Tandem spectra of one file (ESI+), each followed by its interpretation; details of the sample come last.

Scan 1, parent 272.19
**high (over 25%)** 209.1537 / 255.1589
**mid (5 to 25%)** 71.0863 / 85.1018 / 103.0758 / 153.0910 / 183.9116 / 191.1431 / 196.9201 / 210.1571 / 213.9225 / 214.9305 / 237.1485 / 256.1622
Fragments with one fitting formula: 85.1018 C6H13+, 71.0863 C5H11+. Formula: undetermined. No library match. Retention time: 313 s.

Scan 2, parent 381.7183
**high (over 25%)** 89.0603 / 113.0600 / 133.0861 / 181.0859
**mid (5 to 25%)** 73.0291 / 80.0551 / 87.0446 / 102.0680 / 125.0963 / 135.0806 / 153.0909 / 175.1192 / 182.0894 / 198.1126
Fragments with one fitting formula: 125.0963 C8H13O+, 113.0600 C6H9O2+, 89.0603 C4H9O2+, 87.0446 C4H7O2+, 73.0291 C3H5O2+. Often a marker: 89.0603 (polyethylene glycol unit); isomers are possible. Formula: undetermined. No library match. Retention time: 316 s.

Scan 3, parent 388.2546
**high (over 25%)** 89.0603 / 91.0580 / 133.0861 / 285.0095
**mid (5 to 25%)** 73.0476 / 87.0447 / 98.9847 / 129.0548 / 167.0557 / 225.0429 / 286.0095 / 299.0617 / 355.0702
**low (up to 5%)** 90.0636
Fragments with one fitting formula: 129.0548 C6H9O3+, 89.0603 C4H9O2+, 87.0447 C4H7O2+. Often a marker: 89.0603 (polyethylene glycol unit); isomers are possible. Formula: undetermined. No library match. Retention time: 316 s.

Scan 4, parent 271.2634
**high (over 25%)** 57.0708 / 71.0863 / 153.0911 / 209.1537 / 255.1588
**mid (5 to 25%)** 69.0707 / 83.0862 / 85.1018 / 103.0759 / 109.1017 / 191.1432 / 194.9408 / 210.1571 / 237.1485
Fragments with one fitting formula: 103.0759 C5H11O2+, 85.1018 C6H13+, 83.0862 C6H11+, 71.0863 C5H11+, 69.0707 C5H9+. Formula: undetermined. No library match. Retention time: 309 s.

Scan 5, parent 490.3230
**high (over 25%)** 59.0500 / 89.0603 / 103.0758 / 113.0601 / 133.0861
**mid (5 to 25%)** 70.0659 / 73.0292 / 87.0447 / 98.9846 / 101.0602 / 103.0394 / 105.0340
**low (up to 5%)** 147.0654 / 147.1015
Fragments with one fitting formula: 113.0601 C6H9O2+, 103.0758 C5H11O2+, 103.0394 C4H7O3+, 101.0602 C5H9O2+, 89.0603 C4H9O2+, 87.0447 C4H7O2+, 73.0292 C3H5O2+, 70.0659 C4H8N+, 59.0500 C3H7O+. Often a marker: 89.0603 (polyethylene glycol unit); isomers are possible. Formula: undetermined. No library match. Retention time: 310 s.

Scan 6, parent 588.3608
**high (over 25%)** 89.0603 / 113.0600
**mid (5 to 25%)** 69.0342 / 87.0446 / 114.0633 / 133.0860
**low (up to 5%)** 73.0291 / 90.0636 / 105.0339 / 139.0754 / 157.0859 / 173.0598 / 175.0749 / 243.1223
Fragments with one fitting formula: 113.0600 C6H9O2+, 89.0603 C4H9O2+, 87.0446 C4H7O2+, 69.0342 C4H5O+. Often a marker: 89.0603 (polyethylene glycol unit); isomers are possible. Formula: undetermined. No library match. Retention time: 308 s.

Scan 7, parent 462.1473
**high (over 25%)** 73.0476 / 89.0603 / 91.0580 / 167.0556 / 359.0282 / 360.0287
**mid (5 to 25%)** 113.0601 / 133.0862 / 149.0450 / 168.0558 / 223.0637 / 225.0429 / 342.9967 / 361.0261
Reads as siloxane background ion. Retention time: 312 s.

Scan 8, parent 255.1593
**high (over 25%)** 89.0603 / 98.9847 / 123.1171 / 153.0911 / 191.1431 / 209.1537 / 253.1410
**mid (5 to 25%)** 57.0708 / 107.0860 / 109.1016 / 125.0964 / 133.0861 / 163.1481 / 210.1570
Fragments with one fitting formula: 125.0964 C8H13O+, 123.1171 C9H15+, 109.1016 C8H13+, 107.0860 C8H11+, 89.0603 C4H9O2+. Often a marker: 89.0603 (polyethylene glycol unit); isomers are possible. Formula: undetermined. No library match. Retention time: 309 s.

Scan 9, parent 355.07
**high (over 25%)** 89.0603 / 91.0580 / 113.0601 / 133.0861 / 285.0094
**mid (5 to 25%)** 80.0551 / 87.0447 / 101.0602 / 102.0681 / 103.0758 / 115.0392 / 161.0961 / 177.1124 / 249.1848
Fragments with one fitting formula: 115.0392 C5H7O3+, 113.0601 C6H9O2+, 103.0758 C5H11O2+, 101.0602 C5H9O2+, 89.0603 C4H9O2+, 87.0447 C4H7O2+. Often a marker: 89.0603 (polyethylene glycol unit); isomers are possible. Formula: undetermined. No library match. Retention time: 310 s.

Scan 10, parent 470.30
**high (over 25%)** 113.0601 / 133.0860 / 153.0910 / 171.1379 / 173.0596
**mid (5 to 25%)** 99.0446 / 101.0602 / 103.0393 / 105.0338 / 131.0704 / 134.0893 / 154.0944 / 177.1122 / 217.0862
Fragments with one fitting formula: 113.0601 C6H9O2+, 103.0393 C4H7O3+, 101.0602 C5H9O2+, 99.0446 C5H7O2+. Formula: undetermined. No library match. Retention time: 315 s.

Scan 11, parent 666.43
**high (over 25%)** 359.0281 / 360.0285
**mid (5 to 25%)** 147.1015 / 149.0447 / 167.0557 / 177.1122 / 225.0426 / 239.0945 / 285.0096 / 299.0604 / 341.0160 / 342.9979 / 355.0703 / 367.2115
Reads as siloxane background ion. Retention time: 312 s.

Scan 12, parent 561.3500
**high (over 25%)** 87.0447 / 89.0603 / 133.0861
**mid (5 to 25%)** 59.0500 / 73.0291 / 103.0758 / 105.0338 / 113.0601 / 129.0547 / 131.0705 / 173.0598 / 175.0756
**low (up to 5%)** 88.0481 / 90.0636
Fragments with one fitting formula: 131.0705 C6H11O3+, 113.0601 C6H9O2+, 103.0758 C5H11O2+, 89.0603 C4H9O2+, 87.0447 C4H7O2+, 73.0291 C3H5O2+, 59.0500 C3H7O+. Often a marker: 89.0603 (polyethylene glycol unit); isomers are possible. Formula: undetermined. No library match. Retention time: 309 s.

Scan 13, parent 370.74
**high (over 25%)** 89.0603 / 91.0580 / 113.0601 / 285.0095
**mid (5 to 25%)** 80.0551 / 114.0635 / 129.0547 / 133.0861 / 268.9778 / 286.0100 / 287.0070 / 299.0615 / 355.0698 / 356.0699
Fragments with one fitting formula: 113.0601 C6H9O2+, 89.0603 C4H9O2+. Often a marker: 89.0603 (polyethylene glycol unit); isomers are possible. Formula: undetermined. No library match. Retention time: 313 s.

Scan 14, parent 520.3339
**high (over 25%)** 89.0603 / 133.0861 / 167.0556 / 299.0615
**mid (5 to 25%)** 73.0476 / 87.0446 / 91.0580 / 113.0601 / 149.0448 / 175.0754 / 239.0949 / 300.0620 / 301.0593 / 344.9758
Fragments with one fitting formula: 113.0601 C6H9O2+, 89.0603 C4H9O2+, 87.0446 C4H7O2+. Often a marker: 89.0603 (polyethylene glycol unit); isomers are possible. Formula: undetermined. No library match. Retention time: 312 s.

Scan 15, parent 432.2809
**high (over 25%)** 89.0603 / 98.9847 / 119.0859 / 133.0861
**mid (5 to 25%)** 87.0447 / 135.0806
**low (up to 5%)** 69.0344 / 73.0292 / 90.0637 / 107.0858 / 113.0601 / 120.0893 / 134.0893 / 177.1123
Fragments with one fitting formula: 119.0859 C9H11+, 89.0603 C4H9O2+, 87.0447 C4H7O2+. Often a marker: 89.0603 (polyethylene glycol unit); isomers are possible. Formula: undetermined. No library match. Retention time: 313 s.

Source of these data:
Source: Theonella swinhoei
MS platform: Q Exactive
Strain: yellow chemotype
Material: whole sponge
Study: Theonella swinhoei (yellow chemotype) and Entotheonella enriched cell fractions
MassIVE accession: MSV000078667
